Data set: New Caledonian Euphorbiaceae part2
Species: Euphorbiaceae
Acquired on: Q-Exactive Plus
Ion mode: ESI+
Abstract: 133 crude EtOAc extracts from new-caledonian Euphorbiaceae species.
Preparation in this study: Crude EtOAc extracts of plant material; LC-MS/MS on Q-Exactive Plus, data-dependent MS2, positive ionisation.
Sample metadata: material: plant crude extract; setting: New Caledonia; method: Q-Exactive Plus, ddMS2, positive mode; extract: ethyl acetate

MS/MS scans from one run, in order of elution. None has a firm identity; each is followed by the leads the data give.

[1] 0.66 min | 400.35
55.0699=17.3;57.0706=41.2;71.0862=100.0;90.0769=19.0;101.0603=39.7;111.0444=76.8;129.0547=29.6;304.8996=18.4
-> Likely formula C24H46O4 ([M+H]+, ion C24H47O4+). What was isolated is the M+1 isotope of that ion. (p = 0.84)

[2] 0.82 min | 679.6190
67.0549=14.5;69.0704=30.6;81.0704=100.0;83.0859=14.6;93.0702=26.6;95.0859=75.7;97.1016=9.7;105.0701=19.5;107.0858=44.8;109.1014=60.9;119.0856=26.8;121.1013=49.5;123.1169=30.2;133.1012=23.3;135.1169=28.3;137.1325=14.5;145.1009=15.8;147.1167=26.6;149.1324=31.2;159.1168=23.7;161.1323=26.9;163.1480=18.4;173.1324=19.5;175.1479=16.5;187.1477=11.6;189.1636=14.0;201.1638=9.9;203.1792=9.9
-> Fragments with one fitting formula: 173.1324 C13H17+, 163.1480 C12H19+, 161.1323 C12H17+, 159.1168 C12H15+, 149.1324 C11H17+, 145.1009 C11H13+, 137.1325 C10H17+, 119.0856 C9H11+, 109.1014 C8H13+, 107.0858 C8H11+, 105.0701 C8H9+, 97.1016 C7H13+, 95.0859 C7H11+, 93.0702 C7H9+, 83.0859 C6H11+, 81.0704 C6H9+, 69.0704 C5H9+, 67.0549 C5H7+.

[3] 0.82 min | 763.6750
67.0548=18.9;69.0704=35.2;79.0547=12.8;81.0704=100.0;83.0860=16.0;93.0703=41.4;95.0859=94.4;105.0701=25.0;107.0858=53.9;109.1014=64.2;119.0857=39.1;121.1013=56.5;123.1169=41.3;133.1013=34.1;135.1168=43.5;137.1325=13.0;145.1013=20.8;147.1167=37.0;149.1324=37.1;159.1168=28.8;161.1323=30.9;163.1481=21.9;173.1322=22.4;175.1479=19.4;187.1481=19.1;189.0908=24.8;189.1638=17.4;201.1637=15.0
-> Fragments with one fitting formula: 173.1322 C13H17+, 163.1481 C12H19+, 161.1323 C12H17+, 159.1168 C12H15+, 149.1324 C11H17+, 145.1013 C11H13+, 137.1325 C10H17+, 119.0857 C9H11+, 109.1014 C8H13+, 107.0858 C8H11+, 105.0701 C8H9+, 95.0859 C7H11+, 93.0703 C7H9+, 83.0860 C6H11+, 81.0704 C6H9+, 79.0547 C6H7+, 69.0704 C5H9+, 67.0548 C5H7+.

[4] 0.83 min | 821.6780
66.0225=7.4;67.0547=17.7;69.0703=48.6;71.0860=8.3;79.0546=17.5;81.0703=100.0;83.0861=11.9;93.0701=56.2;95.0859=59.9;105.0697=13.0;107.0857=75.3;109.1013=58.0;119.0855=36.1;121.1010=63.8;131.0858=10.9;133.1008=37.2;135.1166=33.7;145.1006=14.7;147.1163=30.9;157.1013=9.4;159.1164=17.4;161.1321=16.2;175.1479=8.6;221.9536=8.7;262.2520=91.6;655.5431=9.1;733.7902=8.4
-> Fragments with one fitting formula: 157.1013 C12H13+, 131.0858 C10H11+, 119.0855 C9H11+, 109.1013 C8H13+, 107.0857 C8H11+, 105.0697 C8H9+, 95.0859 C7H11+, 93.0701 C7H9+, 83.0861 C6H11+, 81.0703 C6H9+, 79.0546 C6H7+, 71.0860 C5H11+, 69.0703 C5H9+, 67.0547 C5H7+.

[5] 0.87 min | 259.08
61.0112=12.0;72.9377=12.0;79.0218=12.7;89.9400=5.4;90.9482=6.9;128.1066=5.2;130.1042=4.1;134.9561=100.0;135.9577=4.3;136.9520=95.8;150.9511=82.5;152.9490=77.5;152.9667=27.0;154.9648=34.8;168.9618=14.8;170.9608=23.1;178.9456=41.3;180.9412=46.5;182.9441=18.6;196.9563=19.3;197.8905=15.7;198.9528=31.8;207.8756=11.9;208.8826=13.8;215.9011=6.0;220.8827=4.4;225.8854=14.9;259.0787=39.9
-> Likely inorganic or metal-containing ion. (p = 0.80)

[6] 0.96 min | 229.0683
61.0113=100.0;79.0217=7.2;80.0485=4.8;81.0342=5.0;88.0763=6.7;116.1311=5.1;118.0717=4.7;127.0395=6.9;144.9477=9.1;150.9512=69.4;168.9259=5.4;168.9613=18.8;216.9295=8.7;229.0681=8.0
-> Not annotated.

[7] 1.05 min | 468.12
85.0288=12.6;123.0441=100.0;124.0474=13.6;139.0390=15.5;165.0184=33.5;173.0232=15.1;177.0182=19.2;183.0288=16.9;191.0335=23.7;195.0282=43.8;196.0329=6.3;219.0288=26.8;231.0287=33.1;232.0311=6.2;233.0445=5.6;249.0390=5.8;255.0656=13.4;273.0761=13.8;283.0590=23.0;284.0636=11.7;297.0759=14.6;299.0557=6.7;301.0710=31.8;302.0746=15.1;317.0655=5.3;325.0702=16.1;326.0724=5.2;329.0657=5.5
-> [M+H]+ of C21H22O12; a weak lead is O=C1c2c(cc(O)c(C3OC(CO)C(O)C(O)C3O)c2O)OC(c2ccc(O)c(O)c2)C1O or something close to it. What was isolated is the M+1 isotope of that ion. (p = 0.64)

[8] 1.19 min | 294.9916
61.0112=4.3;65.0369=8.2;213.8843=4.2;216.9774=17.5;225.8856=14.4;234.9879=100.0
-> Likely inorganic or metal-containing ion. (p = 0.80)

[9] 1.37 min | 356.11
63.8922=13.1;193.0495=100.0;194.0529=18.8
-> Unknown.

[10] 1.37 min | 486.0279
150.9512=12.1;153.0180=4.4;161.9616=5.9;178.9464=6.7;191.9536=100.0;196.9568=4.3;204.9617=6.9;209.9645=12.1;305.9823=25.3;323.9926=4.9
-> Likely inorganic or metal-containing ion. (p = 0.65)

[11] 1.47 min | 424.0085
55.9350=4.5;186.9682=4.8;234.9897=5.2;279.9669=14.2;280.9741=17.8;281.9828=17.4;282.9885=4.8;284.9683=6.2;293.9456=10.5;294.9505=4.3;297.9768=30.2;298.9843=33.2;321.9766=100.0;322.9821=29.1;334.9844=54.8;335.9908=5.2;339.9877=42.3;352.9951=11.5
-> Likely inorganic or metal-containing ion. (p = 0.80)

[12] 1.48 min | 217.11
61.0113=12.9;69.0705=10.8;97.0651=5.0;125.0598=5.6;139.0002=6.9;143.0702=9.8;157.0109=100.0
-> Fragments with one fitting formula: 69.0705 C5H9+.

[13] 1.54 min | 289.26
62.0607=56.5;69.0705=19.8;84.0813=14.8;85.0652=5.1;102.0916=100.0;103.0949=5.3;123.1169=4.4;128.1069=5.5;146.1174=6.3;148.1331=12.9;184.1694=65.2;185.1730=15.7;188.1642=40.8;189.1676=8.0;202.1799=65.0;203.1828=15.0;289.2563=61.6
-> Fragments with one fitting formula: 148.1331 C7H18NO2+, 146.1174 C7H16NO2+, 128.1069 C7H14NO+, 102.0916 C5H12NO+, 85.0652 C5H9O+, 84.0813 C5H10N+, 69.0705 C5H9+, 62.0607 C2H8NO+.

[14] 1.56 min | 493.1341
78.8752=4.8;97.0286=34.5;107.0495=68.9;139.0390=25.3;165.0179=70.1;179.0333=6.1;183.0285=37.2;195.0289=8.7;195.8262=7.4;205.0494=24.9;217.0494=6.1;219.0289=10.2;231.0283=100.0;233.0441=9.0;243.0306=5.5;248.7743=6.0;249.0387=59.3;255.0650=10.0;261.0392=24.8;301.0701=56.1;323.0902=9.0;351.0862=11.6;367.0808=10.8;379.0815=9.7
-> Fragments with one fitting formula: 139.0390 C7H7O3+, 107.0495 C7H7O+, 97.0286 C5H5O2+.

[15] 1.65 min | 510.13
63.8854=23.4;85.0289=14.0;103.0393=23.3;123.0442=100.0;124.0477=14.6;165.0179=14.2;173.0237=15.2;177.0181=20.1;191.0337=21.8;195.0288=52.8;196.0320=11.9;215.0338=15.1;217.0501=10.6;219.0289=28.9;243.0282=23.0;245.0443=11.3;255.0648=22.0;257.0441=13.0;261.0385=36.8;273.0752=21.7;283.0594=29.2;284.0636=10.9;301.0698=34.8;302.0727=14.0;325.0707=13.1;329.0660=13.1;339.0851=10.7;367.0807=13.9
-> Likely formula C23H24O13 ([M+H]+, ion C23H25O13+). What was isolated is the M+1 isotope of that ion. (p = 0.74)

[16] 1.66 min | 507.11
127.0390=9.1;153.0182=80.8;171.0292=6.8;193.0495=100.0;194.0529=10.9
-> Fragments with one fitting formula: 171.0292 C7H7O5+, 127.0390 C6H7O3+.

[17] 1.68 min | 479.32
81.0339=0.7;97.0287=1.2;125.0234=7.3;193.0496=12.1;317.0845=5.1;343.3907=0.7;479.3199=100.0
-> Fragments with one fitting formula: 125.0234 C6H5O3+, 97.0287 C5H5O2+, 81.0339 C5H5O+.

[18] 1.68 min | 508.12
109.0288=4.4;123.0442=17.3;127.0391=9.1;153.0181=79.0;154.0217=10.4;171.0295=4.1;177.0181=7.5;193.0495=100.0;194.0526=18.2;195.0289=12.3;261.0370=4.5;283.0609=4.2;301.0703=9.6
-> Fragments with one fitting formula: 127.0391 C6H7O3+, 123.0442 C7H7O2+.

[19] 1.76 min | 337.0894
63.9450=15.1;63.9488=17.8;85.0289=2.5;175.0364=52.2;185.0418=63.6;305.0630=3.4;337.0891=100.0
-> Not annotated.
